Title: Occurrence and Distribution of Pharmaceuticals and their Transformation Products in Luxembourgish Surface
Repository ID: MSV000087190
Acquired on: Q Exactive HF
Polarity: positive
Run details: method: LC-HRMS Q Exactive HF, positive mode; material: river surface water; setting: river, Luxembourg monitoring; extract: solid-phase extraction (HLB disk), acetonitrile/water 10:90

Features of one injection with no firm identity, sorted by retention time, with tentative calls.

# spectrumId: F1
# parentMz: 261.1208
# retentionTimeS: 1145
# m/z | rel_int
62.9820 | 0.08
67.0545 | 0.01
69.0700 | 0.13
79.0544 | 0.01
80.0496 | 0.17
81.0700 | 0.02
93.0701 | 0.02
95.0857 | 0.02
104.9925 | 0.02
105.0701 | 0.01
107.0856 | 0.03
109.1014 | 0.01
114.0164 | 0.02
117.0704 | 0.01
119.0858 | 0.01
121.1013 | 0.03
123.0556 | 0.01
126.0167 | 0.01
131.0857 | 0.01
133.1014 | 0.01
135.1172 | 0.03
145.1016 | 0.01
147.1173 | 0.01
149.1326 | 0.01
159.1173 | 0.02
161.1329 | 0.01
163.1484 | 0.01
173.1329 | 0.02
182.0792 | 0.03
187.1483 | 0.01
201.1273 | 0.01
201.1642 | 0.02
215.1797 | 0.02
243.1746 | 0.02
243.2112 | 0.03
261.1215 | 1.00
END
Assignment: Small ions: 135.1172 C10H15+, 80.0496 C5H6N+, 69.0700 C5H9+.

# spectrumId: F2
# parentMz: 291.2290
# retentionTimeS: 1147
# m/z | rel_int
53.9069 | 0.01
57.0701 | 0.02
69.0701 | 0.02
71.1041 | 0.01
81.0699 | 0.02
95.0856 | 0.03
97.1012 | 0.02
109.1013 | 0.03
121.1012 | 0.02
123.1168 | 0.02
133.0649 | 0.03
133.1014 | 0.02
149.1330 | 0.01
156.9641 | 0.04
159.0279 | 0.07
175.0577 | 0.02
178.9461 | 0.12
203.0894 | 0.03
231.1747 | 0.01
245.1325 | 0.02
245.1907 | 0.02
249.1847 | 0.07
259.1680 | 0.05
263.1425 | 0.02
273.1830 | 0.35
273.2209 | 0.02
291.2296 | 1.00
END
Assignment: Ion formula C17H32NaO2+; adduct and structure open. This ion alone may not settle the call.

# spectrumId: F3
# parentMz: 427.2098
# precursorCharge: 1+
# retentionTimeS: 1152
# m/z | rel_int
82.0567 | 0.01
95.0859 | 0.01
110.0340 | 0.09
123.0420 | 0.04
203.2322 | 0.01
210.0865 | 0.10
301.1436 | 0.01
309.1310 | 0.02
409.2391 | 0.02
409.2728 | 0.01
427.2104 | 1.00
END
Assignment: Tentative composition C23H32NaO6+. Confidence 0.75.

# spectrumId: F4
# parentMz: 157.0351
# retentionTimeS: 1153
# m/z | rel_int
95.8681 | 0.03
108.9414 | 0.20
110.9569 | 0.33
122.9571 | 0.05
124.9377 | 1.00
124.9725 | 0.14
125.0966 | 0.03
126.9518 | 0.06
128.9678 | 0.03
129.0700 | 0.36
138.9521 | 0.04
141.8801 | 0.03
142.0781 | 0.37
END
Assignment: Tentative composition C4H13O2S2+. This ion alone may not settle the call.

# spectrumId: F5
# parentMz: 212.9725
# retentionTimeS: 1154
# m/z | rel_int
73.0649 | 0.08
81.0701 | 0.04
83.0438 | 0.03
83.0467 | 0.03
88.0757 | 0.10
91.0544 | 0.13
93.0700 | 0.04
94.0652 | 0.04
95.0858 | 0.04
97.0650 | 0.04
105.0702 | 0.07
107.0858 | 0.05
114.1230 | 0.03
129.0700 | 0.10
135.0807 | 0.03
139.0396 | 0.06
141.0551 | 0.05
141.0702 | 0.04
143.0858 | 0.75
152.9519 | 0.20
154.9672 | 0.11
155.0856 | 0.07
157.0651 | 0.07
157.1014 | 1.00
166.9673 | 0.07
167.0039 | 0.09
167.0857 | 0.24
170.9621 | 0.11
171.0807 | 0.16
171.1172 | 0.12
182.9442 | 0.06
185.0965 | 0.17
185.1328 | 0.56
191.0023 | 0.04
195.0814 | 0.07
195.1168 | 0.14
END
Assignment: Losses from the precursor: C2H2O to 170.9621, C2H4O2 to 152.9519.

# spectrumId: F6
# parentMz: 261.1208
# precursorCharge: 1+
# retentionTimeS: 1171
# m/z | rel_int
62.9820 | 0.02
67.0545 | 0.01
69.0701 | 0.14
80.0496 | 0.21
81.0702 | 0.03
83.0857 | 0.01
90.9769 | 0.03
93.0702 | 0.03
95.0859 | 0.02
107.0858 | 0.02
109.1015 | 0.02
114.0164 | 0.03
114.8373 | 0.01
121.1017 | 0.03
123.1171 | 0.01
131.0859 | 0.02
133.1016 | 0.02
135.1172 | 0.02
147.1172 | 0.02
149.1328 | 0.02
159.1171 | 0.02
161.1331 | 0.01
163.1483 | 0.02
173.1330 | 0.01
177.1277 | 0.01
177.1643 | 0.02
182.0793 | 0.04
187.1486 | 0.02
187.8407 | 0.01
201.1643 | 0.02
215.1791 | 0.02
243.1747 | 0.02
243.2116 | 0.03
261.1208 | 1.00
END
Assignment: Small ions: 81.0702 C6H9+, 80.0496 C5H6N+, 69.0701 C5H9+.

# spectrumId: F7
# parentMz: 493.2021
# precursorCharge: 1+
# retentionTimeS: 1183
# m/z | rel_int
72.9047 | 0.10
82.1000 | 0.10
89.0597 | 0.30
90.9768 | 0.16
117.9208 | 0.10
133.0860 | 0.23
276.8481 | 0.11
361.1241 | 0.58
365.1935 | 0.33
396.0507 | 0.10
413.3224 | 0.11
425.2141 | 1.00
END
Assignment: Small ions: 133.0860 C6H13O3+, 89.0597 C4H9O2+. Candidate ion formulas, none certain: C20H33N2O12+ (59% of fragment height).

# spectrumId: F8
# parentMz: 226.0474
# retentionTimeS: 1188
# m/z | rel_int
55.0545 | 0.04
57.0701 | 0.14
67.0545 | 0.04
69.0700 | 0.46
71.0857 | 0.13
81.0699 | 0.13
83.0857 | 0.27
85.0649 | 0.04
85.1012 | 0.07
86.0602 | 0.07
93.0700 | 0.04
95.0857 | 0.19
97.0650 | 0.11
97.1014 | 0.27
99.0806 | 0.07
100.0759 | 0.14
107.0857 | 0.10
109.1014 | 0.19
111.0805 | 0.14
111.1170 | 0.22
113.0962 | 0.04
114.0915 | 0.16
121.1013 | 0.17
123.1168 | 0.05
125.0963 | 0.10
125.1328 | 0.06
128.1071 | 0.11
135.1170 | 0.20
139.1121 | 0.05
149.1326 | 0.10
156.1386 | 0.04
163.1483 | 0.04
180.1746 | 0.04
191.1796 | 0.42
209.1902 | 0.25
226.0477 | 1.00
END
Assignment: Small ions: 114.0915 C6H12NO+, 100.0759 C5H10NO+, 69.0700 C5H9+.

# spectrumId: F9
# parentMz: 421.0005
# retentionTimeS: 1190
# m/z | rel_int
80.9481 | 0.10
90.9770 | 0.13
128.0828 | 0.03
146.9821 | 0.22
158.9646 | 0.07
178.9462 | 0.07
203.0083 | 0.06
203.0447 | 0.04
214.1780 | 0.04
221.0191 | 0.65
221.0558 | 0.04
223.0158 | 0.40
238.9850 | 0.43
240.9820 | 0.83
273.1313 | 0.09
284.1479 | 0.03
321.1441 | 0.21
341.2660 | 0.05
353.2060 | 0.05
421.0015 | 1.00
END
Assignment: [M+Na]+ of C12H19Cl3O8; a weak lead is Sucralose, OCC1OC(OC2(CCl)OC(CCl)C(O)C2O)C(O)C(O)C1Cl or something close to it. What was isolated is the M+2 isotope of that ion. Confidence 0.58.

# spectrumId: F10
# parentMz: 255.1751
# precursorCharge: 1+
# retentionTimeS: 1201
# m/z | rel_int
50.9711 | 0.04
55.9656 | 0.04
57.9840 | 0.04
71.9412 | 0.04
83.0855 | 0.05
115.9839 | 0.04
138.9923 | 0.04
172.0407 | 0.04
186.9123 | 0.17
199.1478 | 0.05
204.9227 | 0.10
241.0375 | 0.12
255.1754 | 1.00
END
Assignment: Tentative composition C18H23O+. A better scan would help confirm this.

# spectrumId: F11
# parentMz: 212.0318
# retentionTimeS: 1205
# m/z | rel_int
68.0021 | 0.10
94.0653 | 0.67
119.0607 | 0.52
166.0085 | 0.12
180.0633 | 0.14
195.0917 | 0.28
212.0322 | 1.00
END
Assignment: No annotation.

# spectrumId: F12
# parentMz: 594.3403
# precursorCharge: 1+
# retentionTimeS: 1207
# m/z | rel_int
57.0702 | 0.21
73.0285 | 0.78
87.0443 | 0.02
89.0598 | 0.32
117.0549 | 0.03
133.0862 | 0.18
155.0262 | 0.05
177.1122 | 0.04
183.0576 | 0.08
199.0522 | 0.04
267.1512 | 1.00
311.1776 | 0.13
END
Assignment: Candidate ion formulas, none certain: C28H53NO10P+ (85% of fragment height); C30H53KNO8+ (83% of fragment height). The first would be C28H52NO10P as [M+H]+. Assuming C28H53NO10P+: main product ions: 133.0862 C6H13O3+, 89.0598 C4H9O2+, 73.0285 C3H5O2+, 57.0702 C4H9+.

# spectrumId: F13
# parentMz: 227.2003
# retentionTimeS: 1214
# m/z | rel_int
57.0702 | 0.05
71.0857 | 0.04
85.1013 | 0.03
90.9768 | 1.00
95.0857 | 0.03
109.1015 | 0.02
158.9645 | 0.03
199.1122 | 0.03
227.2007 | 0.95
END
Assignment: C14H27O2+; most likely C14H26O2 as [M+H]+. No structure assigned.

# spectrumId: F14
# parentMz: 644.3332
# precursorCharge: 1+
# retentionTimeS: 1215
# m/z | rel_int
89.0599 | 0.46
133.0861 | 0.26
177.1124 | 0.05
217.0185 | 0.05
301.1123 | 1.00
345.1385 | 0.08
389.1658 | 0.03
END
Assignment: Small ions: 133.0861 C6H13O3+, 89.0599 C4H9O2+.

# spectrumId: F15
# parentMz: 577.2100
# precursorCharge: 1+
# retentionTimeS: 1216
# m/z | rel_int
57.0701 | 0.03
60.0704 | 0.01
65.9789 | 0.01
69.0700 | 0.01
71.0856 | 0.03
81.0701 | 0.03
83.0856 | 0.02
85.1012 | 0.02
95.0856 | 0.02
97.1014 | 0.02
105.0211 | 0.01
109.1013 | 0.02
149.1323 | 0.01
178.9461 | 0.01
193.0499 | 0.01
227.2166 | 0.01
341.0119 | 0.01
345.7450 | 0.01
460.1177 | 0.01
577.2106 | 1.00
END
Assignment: Small ions: 81.0701 C6H9+, 71.0856 C5H11+, 57.0701 C4H9+.

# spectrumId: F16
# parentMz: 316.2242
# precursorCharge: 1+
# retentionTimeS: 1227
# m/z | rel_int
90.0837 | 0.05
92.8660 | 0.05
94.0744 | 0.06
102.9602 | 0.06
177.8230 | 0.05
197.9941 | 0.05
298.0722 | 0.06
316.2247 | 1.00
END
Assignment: Ion formula C18H31NNaO2+; adduct and structure open. This ion alone may not settle the call.
